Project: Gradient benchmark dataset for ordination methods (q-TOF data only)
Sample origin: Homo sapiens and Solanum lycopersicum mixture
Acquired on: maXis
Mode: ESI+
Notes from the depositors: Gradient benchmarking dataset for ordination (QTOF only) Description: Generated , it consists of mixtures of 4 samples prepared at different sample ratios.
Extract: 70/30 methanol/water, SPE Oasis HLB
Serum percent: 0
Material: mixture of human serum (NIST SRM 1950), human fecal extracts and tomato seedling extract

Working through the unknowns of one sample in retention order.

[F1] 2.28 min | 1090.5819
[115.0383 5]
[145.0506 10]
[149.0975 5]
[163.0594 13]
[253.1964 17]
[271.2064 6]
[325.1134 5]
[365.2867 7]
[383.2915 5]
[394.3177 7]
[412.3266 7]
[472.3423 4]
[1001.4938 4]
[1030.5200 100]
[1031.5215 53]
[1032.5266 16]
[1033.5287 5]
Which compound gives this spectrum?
Tentative composition C55H89NNaO19+. Estimated probability 0.56.
Assigned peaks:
145.0506 C6H9O4+
149.0975 C10H13O+
163.0594 C6H11O5+
253.1964 C19H25+
271.2064 C19H27O+
394.3177 C20H44NO6+
1031.5215 C52H80NaO19+ (loss of C3H9N)

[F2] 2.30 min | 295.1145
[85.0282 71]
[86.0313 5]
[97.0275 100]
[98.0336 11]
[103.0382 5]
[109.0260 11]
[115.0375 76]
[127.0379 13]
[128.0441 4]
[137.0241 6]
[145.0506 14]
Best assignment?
Tentative composition C10H19N2O8+. Estimated probability 0.73.
Assigned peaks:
85.0282 C4H5O2+
97.0275 C5H5O2+
103.0382 C4H7O3+
115.0375 C5H7O3+
127.0379 C6H7O3+
137.0241 C7H5O3+
145.0506 C6H9O4+
Candidates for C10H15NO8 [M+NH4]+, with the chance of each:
O=C1CCC(=O)N1OC1OC(CO)C(O)C(O)C1O 0.40
N#CC(CC(=O)O)OC1OC(CO)C(O)C(O)C1O (in silico) 0.05
not listed 0.55

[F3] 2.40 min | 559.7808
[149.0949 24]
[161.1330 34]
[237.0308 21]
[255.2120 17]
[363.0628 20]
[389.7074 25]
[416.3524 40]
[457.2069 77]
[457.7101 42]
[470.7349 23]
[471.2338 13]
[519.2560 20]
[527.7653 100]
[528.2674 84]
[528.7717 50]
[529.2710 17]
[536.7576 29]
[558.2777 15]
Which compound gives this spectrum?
Tentative composition C12H14Br3NNaO4S2+. Some main peaks are unassigned, so the spectrum may be mixed.

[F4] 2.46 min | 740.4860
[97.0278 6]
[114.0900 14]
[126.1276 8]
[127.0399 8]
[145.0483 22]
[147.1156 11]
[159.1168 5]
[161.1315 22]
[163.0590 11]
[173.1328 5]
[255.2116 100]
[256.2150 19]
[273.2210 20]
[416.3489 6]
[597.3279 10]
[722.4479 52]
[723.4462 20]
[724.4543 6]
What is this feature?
Tentative composition C40H70NO11+. Estimated probability 0.66.
Assigned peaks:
97.0278 C5H5O2+
114.0900 C6H12NO+
126.1276 C8H16N+
127.0399 C6H7O3+
145.0483 C6H9O4+
147.1156 C11H15+
159.1168 C12H15+
161.1315 C12H17+
163.0590 C6H11O5+
173.1328 C13H17+
255.2116 C19H27+
273.2210 C19H29O+
597.3279 C31H49O11+

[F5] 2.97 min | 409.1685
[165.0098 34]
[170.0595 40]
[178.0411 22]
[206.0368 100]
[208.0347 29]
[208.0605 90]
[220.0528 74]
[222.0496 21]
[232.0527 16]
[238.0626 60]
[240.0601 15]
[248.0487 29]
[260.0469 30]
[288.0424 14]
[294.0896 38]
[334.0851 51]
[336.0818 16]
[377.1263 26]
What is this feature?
Reads as metal adduct ion. Estimated probability 0.66.

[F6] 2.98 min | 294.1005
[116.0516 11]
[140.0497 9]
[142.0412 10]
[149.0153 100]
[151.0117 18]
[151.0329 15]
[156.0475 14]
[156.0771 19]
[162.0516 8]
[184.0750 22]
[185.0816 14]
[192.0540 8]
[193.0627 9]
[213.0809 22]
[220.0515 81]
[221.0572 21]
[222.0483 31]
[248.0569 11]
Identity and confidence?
Tentative composition C14H17ClN3O2+. Estimated probability 0.51.
Assigned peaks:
140.0497 C10H6N+
149.0153 C9H6Cl+
156.0771 C6H10N3O2+
184.0750 C12H10NO+
192.0540 C6H11ClN3O2+
213.0809 C10H14ClN2O+ (loss of C4H3NO)
220.0515 C12H11ClNO+ (loss of C2H6N2O)
248.0569 C12H11ClN3O+ (loss of C2H6O)

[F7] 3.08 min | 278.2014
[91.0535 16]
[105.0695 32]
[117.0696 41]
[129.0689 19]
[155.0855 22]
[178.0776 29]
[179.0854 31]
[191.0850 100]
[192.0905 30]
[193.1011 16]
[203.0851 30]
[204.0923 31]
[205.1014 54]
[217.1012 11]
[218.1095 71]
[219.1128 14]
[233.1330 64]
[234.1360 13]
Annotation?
Likely calcium adduct ion: CaC12H32NO3+. Estimated probability 0.51.

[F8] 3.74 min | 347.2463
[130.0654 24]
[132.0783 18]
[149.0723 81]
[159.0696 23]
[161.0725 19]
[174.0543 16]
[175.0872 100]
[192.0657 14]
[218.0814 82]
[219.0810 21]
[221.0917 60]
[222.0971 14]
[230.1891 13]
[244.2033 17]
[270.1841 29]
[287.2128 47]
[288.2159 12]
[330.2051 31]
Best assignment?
Likely calcium adduct ion: CaC15H37N3O3+. Estimated probability 0.61.

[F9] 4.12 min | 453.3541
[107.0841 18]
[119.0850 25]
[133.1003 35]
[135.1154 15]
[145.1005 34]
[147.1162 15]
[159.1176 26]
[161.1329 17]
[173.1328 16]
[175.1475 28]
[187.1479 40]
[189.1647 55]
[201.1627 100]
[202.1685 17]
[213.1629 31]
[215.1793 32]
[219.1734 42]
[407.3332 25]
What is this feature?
Tentatively 5beta-cholestane-3alpha,7alpha,12alpha,24,26-pentol, CC(CO)C(O)CCC(C)C1CCC2C3C(O)CC4CC(O)CCC4(C)C3CC(O)C12C or a related isomer (C27H48O5, [M+H]+). Class: Steroids and steroid derivatives. Estimated probability 0.53.
Assigned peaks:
107.0841 C8H11+
119.0850 C9H11+
133.1003 C10H13+
135.1154 C10H15+
145.1005 C11H13+
147.1162 C11H15+
159.1176 C12H15+
161.1329 C12H17+
173.1328 C13H17+
175.1475 C13H19+
187.1479 C14H19+
189.1647 C14H21+
201.1627 C15H21+
213.1629 C16H21+
215.1793 C16H23+
219.1734 C15H23O+

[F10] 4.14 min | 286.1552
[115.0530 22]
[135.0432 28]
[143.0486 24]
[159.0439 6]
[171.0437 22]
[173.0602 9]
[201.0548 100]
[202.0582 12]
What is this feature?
Tentative composition C16H20N3O2+. Estimated probability 0.65.
Assigned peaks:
115.0530 C9H7+
135.0432 C8H7O2+
143.0486 C10H7O+
159.0439 C10H7O2+
171.0437 C11H7O2+
173.0602 C11H9O2+

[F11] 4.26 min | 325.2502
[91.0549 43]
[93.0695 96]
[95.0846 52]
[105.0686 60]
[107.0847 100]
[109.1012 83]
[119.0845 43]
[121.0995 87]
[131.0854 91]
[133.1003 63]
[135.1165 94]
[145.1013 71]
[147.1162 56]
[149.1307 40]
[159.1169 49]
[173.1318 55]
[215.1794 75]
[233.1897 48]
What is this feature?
Tentative composition C21H34NaO+. Another ion of the same compound would help confirm this. Estimated probability 0.85.
Assigned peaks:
91.0549 C7H7+
93.0695 C7H9+
109.1012 C8H13+
131.0854 C10H11+
135.1165 C10H15+
145.1013 C11H13+
159.1169 C12H15+

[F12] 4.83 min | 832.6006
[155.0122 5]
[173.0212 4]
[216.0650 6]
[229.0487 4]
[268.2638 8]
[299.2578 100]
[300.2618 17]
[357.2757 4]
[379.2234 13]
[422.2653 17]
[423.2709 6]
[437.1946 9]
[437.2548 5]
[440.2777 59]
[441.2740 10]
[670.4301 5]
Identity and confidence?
Tentative composition C45H87NO10P+. Estimated probability 0.55.
Assigned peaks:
268.2638 C17H34NO+
299.2578 C18H35O3+
357.2757 C24H37O2+
437.2548 C24H37O7+
Candidates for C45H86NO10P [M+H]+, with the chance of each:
CCCCCCCCC=CCCCCCCCCCCCCCC(=O)NC(COP(=O)(O)OCC(O)COC(=O)CCCCCCCCCCCCCC)C(=O)O 0.30
not listed 0.70

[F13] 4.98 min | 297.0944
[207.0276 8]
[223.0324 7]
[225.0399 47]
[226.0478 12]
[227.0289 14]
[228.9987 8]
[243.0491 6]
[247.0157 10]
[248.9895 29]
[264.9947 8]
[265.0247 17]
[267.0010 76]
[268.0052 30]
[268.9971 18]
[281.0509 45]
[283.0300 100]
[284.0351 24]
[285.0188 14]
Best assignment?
Reads as siloxane background ion. Estimated probability 0.95.

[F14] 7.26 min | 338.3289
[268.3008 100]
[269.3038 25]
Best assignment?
Tentative composition C19H40N5+. Estimated probability 0.78.

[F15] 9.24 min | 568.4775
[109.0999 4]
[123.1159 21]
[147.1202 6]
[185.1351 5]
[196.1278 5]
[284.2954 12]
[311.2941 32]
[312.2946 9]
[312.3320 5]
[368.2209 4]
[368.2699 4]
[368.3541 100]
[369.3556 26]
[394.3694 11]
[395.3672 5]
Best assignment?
Tentative composition C30H66NO8+. The call may need more than this one scan.

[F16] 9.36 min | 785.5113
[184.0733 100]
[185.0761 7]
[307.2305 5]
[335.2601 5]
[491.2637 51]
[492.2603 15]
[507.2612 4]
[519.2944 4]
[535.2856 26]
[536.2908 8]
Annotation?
Tentatively the lipid PS 35:5 (C41H70NO10P, [M+NH4]+). Estimated probability 0.59.
Assigned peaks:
184.0733 C5H15NO4P+

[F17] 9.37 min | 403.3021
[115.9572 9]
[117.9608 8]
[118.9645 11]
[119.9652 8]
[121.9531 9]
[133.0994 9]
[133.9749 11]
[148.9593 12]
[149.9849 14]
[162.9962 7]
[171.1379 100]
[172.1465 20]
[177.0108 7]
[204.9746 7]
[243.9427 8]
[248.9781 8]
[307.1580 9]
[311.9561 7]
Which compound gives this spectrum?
Tentatively Triethylene glycol bis(2-ethylhexanoate), CCCCC(CC)C(=O)OCCOCCOCCOC(=O)C(CC)CCCC or a related isomer (C22H42O6, [M+H]+). This scan alone may not settle the call. Estimated probability 0.66.
Assigned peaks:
133.0994 C10H13+
171.1379 C10H19O2+
Candidates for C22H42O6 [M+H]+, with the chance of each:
Triethylene glycol bis(2-ethylhexanoate), CCCCC(CC)C(=O)OCCOCCOCCOC(=O)C(CC)CCCC 0.27
2-[2-(2-octanoyloxyethoxy)ethoxy]ethyl octanoate, CCCCCCCC(=O)OCCOCCOCCOC(=O)CCCCCCC 0.03
not listed 0.70

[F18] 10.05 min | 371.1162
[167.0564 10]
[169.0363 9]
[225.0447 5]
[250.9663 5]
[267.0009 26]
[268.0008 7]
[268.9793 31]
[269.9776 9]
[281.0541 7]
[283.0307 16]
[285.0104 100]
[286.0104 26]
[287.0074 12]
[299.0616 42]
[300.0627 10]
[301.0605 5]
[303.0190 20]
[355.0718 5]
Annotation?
Reads as siloxane background ion. Estimated probability 0.95.

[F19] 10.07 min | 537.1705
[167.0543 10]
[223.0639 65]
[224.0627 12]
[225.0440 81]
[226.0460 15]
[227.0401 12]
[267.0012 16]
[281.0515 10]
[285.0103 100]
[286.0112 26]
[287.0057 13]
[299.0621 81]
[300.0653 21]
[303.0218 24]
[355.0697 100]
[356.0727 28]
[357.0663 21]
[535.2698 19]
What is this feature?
Reads as siloxane background ion. Estimated probability 0.95.

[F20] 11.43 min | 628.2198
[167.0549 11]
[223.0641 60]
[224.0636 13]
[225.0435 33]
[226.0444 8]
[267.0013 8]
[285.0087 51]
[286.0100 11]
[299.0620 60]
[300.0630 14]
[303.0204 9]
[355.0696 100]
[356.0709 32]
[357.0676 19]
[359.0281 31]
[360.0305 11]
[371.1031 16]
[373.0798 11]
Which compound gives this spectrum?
Reads as siloxane background ion. Estimated probability 0.95.

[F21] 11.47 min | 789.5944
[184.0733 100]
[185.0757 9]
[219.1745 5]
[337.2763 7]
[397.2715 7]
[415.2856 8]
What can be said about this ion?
Likely formula C46H81N2O6P ([M+H]+, ion C46H82N2O6P+). Estimated probability 0.84.
Assigned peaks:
184.0733 C5H15NO4P+
219.1745 C15H23O+

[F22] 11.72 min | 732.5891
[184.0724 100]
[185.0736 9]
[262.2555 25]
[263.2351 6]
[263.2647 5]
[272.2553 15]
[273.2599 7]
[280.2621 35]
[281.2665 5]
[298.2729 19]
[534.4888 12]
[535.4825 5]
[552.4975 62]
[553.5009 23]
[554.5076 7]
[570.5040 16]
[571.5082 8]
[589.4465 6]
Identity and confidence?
Tentatively the lipid PC O-33:1 (C41H82NO7P, [M+H]+). Estimated probability 0.56.
Assigned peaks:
184.0724 C5H15NO4P+
262.2555 C18H32N+
263.2351 C18H31O+
272.2553 C16H34NO2+
280.2621 C18H34NO+
298.2729 C18H36NO2+
534.4888 C34H64NO3+
552.4975 C34H66NO4+
571.5082 C38H67O3+

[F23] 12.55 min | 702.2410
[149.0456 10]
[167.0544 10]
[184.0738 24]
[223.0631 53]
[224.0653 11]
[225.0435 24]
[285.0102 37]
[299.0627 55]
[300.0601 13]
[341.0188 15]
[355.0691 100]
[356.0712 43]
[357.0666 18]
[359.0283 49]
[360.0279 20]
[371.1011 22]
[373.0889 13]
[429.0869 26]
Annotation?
Reads as siloxane background ion. Estimated probability 0.95.

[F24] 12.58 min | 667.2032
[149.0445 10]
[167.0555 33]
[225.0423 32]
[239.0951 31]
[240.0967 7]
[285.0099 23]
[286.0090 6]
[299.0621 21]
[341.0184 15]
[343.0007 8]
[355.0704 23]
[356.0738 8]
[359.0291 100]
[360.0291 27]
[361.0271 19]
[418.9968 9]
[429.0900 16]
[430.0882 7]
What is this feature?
Reads as siloxane background ion. Estimated probability 0.95.

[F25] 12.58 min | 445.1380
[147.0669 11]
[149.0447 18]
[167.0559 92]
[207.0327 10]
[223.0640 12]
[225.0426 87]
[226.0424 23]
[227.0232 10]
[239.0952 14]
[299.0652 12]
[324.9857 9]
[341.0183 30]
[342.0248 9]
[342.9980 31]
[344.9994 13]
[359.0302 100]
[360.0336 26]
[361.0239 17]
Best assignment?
Reads as siloxane background ion. Estimated probability 0.95.
